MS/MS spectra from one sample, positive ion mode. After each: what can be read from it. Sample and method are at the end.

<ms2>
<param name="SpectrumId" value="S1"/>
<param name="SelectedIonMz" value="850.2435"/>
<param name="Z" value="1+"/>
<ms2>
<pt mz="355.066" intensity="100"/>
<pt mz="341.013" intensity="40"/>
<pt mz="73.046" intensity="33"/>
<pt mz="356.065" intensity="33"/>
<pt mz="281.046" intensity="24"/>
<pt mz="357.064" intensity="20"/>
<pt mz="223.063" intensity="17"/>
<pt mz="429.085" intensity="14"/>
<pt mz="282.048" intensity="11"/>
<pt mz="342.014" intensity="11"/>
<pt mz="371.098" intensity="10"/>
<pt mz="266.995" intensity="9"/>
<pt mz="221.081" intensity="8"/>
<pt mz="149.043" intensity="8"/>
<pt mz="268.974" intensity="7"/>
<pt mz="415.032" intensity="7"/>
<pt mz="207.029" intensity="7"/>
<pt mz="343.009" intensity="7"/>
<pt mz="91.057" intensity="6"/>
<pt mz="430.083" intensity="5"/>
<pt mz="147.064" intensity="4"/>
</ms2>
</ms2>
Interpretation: Likely siloxane background ion. Elutes at 36.7 min.

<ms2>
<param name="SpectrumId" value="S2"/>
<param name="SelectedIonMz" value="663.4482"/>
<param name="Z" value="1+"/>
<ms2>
<pt mz="607.385" intensity="100" ann="C38H56O4P+ (C4H8 lost)"/>
<pt mz="663.448" intensity="51" ann="precursor"/>
<pt mz="551.323" intensity="51" ann="C34H48O4P+ (C8H16 lost)"/>
<pt mz="608.389" intensity="49"/>
<pt mz="495.259" intensity="23" ann="C30H40O4P+ (C12H24 lost)"/>
<pt mz="552.326" intensity="19"/>
<pt mz="609.389" intensity="11"/>
<pt mz="439.199" intensity="6" ann="C26H32O4P+"/>
<pt mz="552.892" intensity="4"/>
<pt mz="646.556" intensity="4"/>
<pt mz="97.064" intensity="4" ann="C6H9O+"/>
<pt mz="517.451" intensity="4"/>
<pt mz="86.064" intensity="4"/>
<pt mz="96.086" intensity="4"/>
<pt mz="113.057" intensity="4"/>
<pt mz="153.085" intensity="4"/>
<pt mz="607.732" intensity="4"/>
</ms2>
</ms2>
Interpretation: Likely Tris(2,4-di-tert-butylphenyl)phosphate, CC(C)(C)c1ccc(OP(=O)(Oc2ccc(C(C)(C)C)cc2C(C)(C)C)Oc2ccc(C(C)(C)C)cc2C(C)(C)C)c(C(C)(C)C)c1 (C42H63O4P, [M+H]+). Class: Organic phosphoric acids and derivatives. This scan alone may not settle the call. Elutes at 36.7 min.
Ranked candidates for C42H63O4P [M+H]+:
  Tris(2,4-di-tert-butylphenyl)phosphate, CC(C)(C)c1ccc(OP(=O)(Oc2ccc(C(C)(C)C)cc2C(C)(C)C)Oc2ccc(C(C)(C)C)cc2C(C)(C)C)c(C(C)(C)C)c1: 77%
  tris(3,5-ditert-butylphenyl) phosphate, CC(C)(C)c1cc(OP(=O)(Oc2cc(C(C)(C)C)cc(C(C)(C)C)c2)Oc2cc(C(C)(C)C)cc(C(C)(C)C)c2)cc(C(C)(C)C)c1: 3%
  something else: 20%

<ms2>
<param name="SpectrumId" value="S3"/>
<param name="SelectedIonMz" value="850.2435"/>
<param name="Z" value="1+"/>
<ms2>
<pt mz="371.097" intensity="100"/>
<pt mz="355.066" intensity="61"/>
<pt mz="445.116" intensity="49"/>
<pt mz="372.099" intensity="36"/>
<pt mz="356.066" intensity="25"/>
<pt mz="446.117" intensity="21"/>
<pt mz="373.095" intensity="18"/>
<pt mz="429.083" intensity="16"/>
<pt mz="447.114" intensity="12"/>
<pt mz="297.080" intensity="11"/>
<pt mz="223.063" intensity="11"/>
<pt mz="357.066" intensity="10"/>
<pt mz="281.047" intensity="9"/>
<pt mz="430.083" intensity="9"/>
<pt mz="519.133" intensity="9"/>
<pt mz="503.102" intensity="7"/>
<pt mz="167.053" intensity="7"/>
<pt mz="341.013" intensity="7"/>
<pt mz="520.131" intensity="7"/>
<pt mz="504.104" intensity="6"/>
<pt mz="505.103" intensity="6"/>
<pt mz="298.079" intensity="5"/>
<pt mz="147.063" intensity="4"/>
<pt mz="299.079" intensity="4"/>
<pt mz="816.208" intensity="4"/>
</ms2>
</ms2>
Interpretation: Likely siloxane background ion. This scan alone may not settle the call. Elutes at 36.8 min.

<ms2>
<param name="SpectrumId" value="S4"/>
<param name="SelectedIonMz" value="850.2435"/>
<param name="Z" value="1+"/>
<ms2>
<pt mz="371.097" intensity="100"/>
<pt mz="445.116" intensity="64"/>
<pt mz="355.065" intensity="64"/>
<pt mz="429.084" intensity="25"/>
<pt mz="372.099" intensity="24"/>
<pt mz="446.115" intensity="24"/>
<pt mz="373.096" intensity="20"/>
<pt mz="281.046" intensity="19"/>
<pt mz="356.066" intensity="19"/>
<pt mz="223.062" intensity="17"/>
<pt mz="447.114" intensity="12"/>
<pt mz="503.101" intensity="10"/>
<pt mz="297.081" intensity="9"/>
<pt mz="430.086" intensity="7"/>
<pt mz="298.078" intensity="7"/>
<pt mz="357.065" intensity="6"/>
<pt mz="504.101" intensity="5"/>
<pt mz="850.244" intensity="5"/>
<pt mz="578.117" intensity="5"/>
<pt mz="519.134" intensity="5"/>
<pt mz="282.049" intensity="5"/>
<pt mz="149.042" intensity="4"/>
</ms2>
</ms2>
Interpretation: Likely siloxane background ion. Elutes at 36.7 min.

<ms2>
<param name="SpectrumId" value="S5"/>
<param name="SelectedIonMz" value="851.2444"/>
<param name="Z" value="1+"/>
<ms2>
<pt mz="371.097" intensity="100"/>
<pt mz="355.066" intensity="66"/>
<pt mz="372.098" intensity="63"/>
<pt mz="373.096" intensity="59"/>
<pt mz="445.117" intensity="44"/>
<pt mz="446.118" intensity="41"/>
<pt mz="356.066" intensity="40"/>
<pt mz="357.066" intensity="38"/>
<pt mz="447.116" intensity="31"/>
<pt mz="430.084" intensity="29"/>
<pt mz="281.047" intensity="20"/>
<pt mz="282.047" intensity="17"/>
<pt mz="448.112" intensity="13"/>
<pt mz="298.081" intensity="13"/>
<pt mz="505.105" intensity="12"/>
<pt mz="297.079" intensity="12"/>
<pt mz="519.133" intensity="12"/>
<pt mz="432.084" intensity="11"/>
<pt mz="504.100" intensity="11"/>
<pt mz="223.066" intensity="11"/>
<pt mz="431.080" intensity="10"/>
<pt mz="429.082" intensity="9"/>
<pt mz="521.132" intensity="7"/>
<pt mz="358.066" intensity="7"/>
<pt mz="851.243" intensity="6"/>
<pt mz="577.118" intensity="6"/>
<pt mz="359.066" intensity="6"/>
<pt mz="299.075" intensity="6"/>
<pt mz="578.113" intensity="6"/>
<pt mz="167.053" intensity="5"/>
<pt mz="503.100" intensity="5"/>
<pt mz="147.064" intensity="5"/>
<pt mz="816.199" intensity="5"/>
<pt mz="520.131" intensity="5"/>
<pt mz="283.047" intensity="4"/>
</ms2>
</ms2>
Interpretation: Likely siloxane background ion. This scan alone may not settle the call. Elutes at 36.7 min.

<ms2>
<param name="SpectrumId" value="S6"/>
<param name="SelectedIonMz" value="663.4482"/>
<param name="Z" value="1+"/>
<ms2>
<pt mz="607.387" intensity="100" ann="C38H56O4P+ (C4H8 lost)"/>
<pt mz="663.448" intensity="72" ann="precursor"/>
<pt mz="608.388" intensity="55"/>
<pt mz="551.320" intensity="31"/>
<pt mz="552.327" intensity="24"/>
<pt mz="495.260" intensity="24" ann="C30H40O4P+ (C12H24 lost)"/>
<pt mz="647.535" intensity="11"/>
<pt mz="607.488" intensity="6"/>
<pt mz="610.395" intensity="5"/>
<pt mz="609.392" intensity="4"/>
<pt mz="553.324" intensity="4"/>
<pt mz="629.531" intensity="4"/>
<pt mz="227.087" intensity="4"/>
</ms2>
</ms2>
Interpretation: Likely Tris(2,4-di-tert-butylphenyl)phosphate, CC(C)(C)c1ccc(OP(=O)(Oc2ccc(C(C)(C)C)cc2C(C)(C)C)Oc2ccc(C(C)(C)C)cc2C(C)(C)C)c(C(C)(C)C)c1 (C42H63O4P, [M+H]+). Class: Organic phosphoric acids and derivatives. This scan alone may not settle the call. Elutes at 36.7 min.
Ranked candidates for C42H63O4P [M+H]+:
  Tris(2,4-di-tert-butylphenyl)phosphate, CC(C)(C)c1ccc(OP(=O)(Oc2ccc(C(C)(C)C)cc2C(C)(C)C)Oc2ccc(C(C)(C)C)cc2C(C)(C)C)c(C(C)(C)C)c1: 77%
  tris(3,5-ditert-butylphenyl) phosphate, CC(C)(C)c1cc(OP(=O)(Oc2cc(C(C)(C)C)cc(C(C)(C)C)c2)Oc2cc(C(C)(C)C)cc(C(C)(C)C)c2)cc(C(C)(C)C)c1: 3%
  something else: 20%

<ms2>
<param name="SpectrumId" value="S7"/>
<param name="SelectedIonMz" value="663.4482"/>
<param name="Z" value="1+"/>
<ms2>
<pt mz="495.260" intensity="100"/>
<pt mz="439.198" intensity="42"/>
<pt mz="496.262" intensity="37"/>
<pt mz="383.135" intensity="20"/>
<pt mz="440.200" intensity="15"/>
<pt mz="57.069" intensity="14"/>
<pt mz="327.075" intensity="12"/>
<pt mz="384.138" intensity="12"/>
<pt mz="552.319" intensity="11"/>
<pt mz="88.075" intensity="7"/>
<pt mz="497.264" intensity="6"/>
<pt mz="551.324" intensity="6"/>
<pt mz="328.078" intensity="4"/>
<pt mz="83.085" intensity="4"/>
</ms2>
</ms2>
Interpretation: Small ions: 88.075 C4H10NO+, 57.069 C4H9+. No confident formula. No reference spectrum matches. Elutes at 36.7 min.

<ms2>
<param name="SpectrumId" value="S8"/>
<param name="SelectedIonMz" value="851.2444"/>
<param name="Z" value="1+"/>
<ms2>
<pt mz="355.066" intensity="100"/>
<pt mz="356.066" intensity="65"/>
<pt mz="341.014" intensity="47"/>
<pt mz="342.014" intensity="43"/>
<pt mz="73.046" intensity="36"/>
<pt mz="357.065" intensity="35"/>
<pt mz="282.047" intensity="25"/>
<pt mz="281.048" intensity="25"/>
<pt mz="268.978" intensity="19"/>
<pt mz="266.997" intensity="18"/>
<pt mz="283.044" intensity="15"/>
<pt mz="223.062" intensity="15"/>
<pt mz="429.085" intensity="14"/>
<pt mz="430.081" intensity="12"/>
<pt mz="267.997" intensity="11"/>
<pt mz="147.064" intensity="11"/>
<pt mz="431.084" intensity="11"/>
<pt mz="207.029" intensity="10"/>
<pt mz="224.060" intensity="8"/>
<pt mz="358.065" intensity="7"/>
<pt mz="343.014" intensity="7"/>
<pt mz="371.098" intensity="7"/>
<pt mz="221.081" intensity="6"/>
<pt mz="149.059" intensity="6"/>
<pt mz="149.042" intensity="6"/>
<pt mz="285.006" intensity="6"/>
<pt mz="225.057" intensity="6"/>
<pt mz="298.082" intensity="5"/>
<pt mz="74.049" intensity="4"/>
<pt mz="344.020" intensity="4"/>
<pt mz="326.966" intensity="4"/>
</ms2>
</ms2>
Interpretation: Likely siloxane background ion. Elutes at 36.7 min.

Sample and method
Instrument: 6520 Quadrupole Time-of-Flight LC/MS
Run type: blank
Project: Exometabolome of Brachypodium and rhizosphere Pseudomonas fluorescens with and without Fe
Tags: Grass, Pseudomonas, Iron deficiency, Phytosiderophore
